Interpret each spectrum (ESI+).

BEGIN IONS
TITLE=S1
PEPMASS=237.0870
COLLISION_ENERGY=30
192.0662 999 C10H10NO3+ (CH3NO lost)
237.0871 42 C11H13N2O4+ precursor
87.0443 40 C4H7O2+
138.0530 36
90.9770 33
END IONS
Ion formula probably C11H13N2O4+. A better scan would help confirm this. (p = 0.82).

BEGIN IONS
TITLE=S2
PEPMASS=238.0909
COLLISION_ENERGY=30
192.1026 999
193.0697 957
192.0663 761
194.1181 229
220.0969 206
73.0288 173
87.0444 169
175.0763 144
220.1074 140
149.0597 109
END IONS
Ion formula probably C11H13N2O4+. What was isolated is the M+1 isotope of that ion.

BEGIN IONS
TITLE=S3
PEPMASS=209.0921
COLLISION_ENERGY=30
177.0553 999
209.0929 919 C10H13N2O3+ precursor
118.0325 657
167.0343 536
148.1127 471
192.1027 467
123.0921 457 C7H11N2+ (C3H2O3 lost)
163.0325 428
149.0603 383 C9H9O2+ (CH4N2O lost)
130.0502 352 C5H8NO3+ (C5H5N lost)
END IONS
Ion C10H13N2O3+, likely [M+H]+ of C10H12N2O3; structure open. (p = 0.80).

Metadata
Acquired on: Thermo Orbitrap Exploris 480
Run details: clinical group: ME/CFS patient; extract: 50% methanol, C18 solid phase extraction; material: feces; sample source: Fecal sample; chromatography: Reversed phase; CORTECS UPLC T3 (50 x 2.1mm, 1.6um); condition: MECFS
Data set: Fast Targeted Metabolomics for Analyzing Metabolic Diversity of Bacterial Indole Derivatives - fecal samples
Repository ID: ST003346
